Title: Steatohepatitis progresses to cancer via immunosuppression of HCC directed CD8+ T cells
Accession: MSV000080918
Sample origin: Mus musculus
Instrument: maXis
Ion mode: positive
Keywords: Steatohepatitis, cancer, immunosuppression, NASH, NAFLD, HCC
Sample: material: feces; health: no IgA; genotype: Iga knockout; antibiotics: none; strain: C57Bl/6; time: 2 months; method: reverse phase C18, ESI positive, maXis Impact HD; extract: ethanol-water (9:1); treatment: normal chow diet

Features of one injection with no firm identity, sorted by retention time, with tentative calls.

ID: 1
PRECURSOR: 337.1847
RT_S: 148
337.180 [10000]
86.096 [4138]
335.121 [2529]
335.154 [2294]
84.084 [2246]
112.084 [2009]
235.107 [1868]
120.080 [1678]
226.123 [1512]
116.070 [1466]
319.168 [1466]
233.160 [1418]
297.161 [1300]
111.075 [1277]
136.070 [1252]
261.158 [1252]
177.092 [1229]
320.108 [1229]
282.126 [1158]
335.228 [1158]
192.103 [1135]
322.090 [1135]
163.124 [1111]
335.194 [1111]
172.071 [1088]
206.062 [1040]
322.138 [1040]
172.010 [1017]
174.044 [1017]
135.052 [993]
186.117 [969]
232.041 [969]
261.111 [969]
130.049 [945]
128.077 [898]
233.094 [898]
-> By mass alone: 120.080 C8H10N+, 116.070 C5H10NO2+, 86.096 C5H12N+. Often a marker: 120.080 (phenylalanine immonium), 86.096 (leucine or isoleucine immonium); isomers are possible. Formula: undetermined. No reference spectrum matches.

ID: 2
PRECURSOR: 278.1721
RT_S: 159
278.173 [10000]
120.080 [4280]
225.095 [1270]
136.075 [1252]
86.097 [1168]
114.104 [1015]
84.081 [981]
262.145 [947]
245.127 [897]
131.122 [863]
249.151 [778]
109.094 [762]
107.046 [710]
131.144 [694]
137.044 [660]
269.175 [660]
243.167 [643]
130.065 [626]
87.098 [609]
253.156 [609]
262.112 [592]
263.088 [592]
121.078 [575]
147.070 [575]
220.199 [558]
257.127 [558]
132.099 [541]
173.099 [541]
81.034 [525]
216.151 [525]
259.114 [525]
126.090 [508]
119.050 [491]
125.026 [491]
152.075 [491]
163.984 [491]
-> By mass alone: 131.144 C8H19O+, 130.065 C9H8N+, 86.097 C5H12N+, 84.081 C5H10N+, 81.034 C5H5O+. Often a marker: 86.097 (leucine or isoleucine immonium), 84.081 (lysine or pipecolate immonium); isomers are possible. Candidate ion formulas, none certain: C16H24NO3+, score 0.43. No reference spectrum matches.

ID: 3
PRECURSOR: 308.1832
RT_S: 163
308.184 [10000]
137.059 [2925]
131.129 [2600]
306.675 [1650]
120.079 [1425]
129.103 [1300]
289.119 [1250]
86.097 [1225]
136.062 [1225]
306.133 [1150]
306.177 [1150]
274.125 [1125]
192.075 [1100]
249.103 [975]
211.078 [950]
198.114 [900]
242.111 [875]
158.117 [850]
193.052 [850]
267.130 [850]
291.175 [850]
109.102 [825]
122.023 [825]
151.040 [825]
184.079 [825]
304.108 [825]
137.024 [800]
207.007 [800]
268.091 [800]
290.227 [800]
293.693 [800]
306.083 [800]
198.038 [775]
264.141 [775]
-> Ion formula probably C17H26NO4+. A better scan would help confirm this.

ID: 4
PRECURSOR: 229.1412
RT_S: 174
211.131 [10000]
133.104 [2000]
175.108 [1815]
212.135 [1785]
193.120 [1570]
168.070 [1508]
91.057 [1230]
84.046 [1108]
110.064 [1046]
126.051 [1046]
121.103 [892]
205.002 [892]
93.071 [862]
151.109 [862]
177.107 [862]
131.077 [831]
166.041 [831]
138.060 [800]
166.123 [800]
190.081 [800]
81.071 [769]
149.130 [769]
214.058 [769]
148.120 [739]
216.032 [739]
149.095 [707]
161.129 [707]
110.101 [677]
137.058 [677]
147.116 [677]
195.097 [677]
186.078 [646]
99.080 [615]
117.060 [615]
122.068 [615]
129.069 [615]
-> Ion formula probably C12H21O4+. A better scan would help confirm this.
Peak formulas, by exact mass: 81.071: C6H9+ (C6H12O4 lost) | 93.071: C7H9+ (C5H12O4 lost) | 99.080: C6H11O+ (C6H10O3 lost) | 129.069: C10H9+ (C2H12O4 lost) | 147.116: C11H15+ (CH6O4 lost) | 149.095: C10H13O+ (C2H8O3 lost) | 149.130: C11H17+ (CH4O4 lost) | 193.120: C12H17O2+ (2 H2O lost) | 211.131: C12H19O3+ (H2O lost)

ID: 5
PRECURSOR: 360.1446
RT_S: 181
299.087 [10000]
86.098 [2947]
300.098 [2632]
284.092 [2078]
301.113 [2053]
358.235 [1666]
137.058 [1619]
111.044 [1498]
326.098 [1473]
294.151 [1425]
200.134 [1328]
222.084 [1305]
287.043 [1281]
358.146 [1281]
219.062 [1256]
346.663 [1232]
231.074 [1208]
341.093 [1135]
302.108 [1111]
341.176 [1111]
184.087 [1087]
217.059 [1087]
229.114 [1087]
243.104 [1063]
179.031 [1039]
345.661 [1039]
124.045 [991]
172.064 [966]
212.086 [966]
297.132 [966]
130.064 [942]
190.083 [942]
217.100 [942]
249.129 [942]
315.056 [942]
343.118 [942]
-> Ion formula probably C19H22NO6+. A better scan would help confirm this.
Peak formulas, by exact mass: 111.044: C6H7O2+ | 130.064: C9H8N+ | 137.058: C8H9O2+ | 217.100: C17H13+ (C2H9NO6 lost) | 219.062: C12H11O4+ (C7H11NO2 lost) | 284.092: C16H14NO4+ (C3H8O2 lost) | 299.087: C17H15O5+ (C2H7NO lost) | 326.098: C18H16NO5+ (CH6O lost) | 343.118: C19H19O6+ (NH3 lost)

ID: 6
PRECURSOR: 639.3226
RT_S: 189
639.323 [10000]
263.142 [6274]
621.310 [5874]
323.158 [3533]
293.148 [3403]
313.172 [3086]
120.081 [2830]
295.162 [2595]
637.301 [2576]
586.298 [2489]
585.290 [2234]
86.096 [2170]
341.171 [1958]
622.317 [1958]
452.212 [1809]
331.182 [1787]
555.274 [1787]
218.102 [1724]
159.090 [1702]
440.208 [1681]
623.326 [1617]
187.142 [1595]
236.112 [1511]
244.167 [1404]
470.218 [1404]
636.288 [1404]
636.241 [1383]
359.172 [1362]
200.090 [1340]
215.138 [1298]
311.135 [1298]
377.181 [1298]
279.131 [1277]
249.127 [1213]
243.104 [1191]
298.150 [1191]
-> Losses from the precursor: H2O to 621.310, 3 H2O to 585.290. By mass alone: 86.096 C5H12N+. Often a marker: 86.096 (leucine or isoleucine immonium); isomers are possible. Candidate ion formulas, none certain: C33H48N2NaO9+, score 0.32; C35H47N2O9+, score 0.13. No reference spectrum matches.

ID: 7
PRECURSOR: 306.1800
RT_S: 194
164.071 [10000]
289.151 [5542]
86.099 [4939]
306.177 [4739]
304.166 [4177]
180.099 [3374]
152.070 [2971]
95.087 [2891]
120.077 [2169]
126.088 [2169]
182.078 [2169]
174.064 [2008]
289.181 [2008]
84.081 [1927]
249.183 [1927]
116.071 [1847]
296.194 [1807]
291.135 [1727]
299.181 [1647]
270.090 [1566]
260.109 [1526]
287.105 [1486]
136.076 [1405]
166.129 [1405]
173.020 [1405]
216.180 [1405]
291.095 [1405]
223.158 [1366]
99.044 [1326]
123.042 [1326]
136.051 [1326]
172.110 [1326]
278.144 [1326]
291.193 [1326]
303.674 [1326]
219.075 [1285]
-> Ion formula probably C16H24N3O3+.

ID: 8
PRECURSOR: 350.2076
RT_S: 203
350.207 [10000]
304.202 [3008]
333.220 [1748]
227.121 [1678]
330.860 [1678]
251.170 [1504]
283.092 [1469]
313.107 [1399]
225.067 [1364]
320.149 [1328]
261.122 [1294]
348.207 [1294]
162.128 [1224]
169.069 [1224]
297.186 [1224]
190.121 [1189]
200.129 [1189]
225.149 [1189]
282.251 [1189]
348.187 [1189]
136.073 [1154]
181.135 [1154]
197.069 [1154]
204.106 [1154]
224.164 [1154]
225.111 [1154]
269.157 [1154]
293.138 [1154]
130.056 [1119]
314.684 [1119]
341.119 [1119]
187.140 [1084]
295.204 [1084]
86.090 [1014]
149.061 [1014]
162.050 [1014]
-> Composition C18H28N3O4+; not identified further. A better scan would help confirm this.

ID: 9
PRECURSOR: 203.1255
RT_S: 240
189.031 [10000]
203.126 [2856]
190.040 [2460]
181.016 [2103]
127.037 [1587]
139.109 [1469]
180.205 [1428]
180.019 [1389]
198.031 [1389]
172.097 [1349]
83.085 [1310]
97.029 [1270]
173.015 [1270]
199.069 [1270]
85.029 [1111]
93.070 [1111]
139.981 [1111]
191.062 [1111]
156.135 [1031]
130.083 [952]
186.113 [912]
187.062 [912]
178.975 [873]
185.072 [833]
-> Losses from the precursor: CH2O2 + H2O to 139.109. By mass alone: 83.085 C6H11+. Formula: undetermined. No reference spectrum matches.

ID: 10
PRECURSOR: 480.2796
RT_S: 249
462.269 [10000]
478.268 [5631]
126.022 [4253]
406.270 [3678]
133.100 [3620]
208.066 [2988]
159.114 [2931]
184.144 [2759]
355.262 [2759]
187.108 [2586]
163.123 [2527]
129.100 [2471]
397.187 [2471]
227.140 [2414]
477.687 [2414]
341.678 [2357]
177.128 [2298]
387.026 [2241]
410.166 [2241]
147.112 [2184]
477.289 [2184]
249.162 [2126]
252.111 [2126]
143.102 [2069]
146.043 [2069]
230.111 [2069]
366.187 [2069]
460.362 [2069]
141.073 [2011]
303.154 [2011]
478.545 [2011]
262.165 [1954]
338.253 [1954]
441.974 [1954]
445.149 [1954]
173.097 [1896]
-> C26H42NO5S+; most likely C26H45NO7S as [M+H-2H2O]+. No structure assigned. Class: Steroids and steroid derivatives. A better scan would help confirm this.
Peak formulas, by exact mass: 126.022: C2H8NO3S+ | 133.100: C10H13+ | 141.073: C8H13S+ | 146.043: C5H8NO4+ | 159.114: C12H15+ | 173.097: C9H17OS+ | 177.128: C12H17O+ | 227.140: C16H19O+ | 249.162: C19H21+ | 262.165: C12H24NO5+ | 303.154: C18H23O4+ (C8H19NOS lost) | 366.187: C23H28NOS+ (C3H14O4 lost) | 462.269: C26H40NO4S+ (H2O lost)

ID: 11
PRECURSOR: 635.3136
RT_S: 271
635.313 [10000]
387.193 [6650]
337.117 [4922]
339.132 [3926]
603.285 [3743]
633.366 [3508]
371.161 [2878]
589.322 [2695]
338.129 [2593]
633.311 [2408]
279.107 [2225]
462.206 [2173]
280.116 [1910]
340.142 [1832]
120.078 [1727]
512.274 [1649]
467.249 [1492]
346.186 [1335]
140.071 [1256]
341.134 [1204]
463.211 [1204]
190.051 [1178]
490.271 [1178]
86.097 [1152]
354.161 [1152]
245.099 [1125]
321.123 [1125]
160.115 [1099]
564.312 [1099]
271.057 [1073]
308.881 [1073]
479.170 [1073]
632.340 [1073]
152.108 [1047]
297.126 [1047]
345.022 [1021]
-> Losses from the precursor: CH4O to 603.285. By mass alone: 152.108 C9H14NO+, 86.097 C5H12N+. Often a marker: 86.097 (leucine or isoleucine immonium); isomers are possible. Formula: undetermined. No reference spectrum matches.

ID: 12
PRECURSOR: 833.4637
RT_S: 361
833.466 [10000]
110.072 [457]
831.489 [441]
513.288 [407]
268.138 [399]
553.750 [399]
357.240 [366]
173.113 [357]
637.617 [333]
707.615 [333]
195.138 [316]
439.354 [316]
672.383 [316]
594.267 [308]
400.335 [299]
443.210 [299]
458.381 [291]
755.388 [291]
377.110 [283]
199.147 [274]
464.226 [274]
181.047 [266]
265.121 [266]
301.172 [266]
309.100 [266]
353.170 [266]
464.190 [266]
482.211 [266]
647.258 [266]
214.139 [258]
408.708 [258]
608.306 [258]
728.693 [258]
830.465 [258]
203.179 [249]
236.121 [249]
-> C43H70NaO14+; most likely C43H70O14 as [M+Na]+. No structure assigned. Class: Prenol lipids. Another ion of the same compound would help confirm this.
Peak formulas, by exact mass: 195.138: C12H19O2+ | 203.179: C15H23+ | 443.210: C18H35O12+ | 513.288: C23H45O12+ | 647.258: C31H44NaO13+ (C12H26O lost) | 833.466: C43H70NaO14+ (precursor)

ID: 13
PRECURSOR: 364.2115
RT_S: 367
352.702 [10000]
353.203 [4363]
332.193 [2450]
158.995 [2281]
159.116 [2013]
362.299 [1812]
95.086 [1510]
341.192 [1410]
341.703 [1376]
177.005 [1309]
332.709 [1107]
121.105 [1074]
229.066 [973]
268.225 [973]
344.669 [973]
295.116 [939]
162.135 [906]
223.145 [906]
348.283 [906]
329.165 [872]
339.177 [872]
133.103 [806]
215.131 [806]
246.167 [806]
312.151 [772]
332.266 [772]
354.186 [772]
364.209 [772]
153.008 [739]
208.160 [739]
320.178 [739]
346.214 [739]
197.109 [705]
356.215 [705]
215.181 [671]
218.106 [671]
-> By mass alone: 159.116 C12H15+, 95.086 C7H11+. Formula: undetermined. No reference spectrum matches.

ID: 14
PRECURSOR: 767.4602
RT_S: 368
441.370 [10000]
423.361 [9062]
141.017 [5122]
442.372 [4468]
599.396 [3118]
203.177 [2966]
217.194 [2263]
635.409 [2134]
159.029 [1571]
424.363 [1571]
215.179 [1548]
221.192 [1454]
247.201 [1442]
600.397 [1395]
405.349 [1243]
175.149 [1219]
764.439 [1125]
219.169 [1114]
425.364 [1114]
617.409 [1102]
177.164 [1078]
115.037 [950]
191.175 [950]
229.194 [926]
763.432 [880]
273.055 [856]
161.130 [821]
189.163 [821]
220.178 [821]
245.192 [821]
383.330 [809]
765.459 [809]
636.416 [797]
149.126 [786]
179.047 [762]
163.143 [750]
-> Likely Soyasaponin IV, CC1(C)CC(O)C2(C)CCC3(C)C(=CCC4C5(C)CCC(OC6OC(C(=O)O)C(O)C(O)C6OC6OCC(O)C(O)C6O)C(C)(CO)C5CCC43C)C2C1 or a close isomer (C41H66O13, [M+H]+).
Peak formulas, by exact mass: 115.037: C5H7O3+ | 141.017: C6H5O4+ | 159.029: C6H7O5+ | 161.130: C12H17+ | 175.149: C13H19+ | 177.164: C13H21+ | 179.047: C13H7O+ | 189.163: C14H21+ | 203.177: C15H23+ | 215.179: C16H23+ | 217.194: C16H25+ | 229.194: C17H25+ | 383.330: C27H43O+ | 405.349: C30H45+ | 423.361: C30H47O+ | 441.370: C30H49O2+ | 617.409: C29H61O13+ (C12H6 lost) | 635.409: C36H59O9+ (C5H8O4 lost)
Ranked candidates for C41H66O13 [M+H]+: Soyasaponin IV, CC1(C)CC(O)C2(C)CCC3(C)C(=CCC4C5(C)CCC(OC6OC(C(=O)O)C(O)C(O)C6OC6OCC(O)C(O)C6O)C(C)(CO)C5CCC43C)C2C1 (0.30) | CC1(C)CC(O)C2(C)CCC3(C)C(=CCC4C5(C)CCC(OC6OC(C(=O)O)C(O)C(O)C6OC6OC(CO)C(O)C6O)C(C)(CO)C5CCC43C)C2C1 (0.05) | other (0.65)

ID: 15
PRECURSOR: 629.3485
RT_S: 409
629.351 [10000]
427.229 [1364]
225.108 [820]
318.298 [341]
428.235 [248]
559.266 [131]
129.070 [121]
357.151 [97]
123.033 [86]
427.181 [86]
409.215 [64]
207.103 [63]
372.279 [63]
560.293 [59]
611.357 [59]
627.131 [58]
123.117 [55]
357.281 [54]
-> Ion formula probably C30H54NaO12+.
Peak formulas, by exact mass: 123.117: C9H15+ | 129.070: C10H9+ | 225.108: C10H18NaO4+ | 409.215: C20H34NaO7+ | 427.181: C17H31O12+ | 559.266: C25H44NaO12+ (C5H10 lost) | 629.351: C30H54NaO12+ (precursor)
